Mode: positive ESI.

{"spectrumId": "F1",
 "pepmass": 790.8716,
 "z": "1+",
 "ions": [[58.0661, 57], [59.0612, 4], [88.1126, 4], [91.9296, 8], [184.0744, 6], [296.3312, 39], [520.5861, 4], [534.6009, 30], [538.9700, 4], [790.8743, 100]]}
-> Low-mass fragments fit 88.1126 C5H14N+, 59.0612 C2H7N2+, 58.0661 C3H8N+. RT 16.9 min.

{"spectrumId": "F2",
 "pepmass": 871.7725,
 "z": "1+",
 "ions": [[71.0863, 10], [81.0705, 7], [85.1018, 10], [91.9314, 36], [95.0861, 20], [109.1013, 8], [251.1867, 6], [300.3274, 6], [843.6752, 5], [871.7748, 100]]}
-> Ion formula C54H104NaO6+; adduct and structure open. A better scan would help confirm this. RT 17.3 min.
Annotated peaks: 71.0863 = C5H11+; 81.0705 = C6H9+; 85.1018 = C6H13+; 95.0861 = C7H11+; 109.1013 = C8H13+; 251.1867 = C12H27O5+; 871.7748 = C54H104NaO6+ precursor

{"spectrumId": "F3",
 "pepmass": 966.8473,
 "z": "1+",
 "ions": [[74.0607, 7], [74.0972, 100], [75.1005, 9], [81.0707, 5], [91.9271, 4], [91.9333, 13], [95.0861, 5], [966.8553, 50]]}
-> Ion formula probably C62H112NO6+. A better scan would help confirm this. RT 17.7 min.
Annotated peaks: 81.0707 = C6H9+; 95.0861 = C7H11+; 966.8553 = C62H112NO6+ precursor

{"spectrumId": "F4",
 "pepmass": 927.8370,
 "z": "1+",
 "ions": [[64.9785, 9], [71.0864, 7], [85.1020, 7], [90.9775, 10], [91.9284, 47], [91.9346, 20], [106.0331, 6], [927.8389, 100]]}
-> Ion formula probably C60H111O6+. RT 17.8 min.

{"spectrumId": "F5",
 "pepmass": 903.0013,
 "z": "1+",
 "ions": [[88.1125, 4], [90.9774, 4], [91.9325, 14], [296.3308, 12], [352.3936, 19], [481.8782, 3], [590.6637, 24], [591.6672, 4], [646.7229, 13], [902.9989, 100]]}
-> Low-mass fragments fit 88.1125 C5H14N+. RT 18.0 min.

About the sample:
Source: Homo sapiens
Mass spectrometer: Q-Exactive
Preparation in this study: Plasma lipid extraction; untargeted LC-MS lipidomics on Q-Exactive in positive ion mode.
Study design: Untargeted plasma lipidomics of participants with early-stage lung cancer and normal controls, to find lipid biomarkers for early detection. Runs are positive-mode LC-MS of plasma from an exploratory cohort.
Method: positive mode LC-MS, Q-Exactive
Material: plasma
Clinical group: early-stage lung cancer
Title: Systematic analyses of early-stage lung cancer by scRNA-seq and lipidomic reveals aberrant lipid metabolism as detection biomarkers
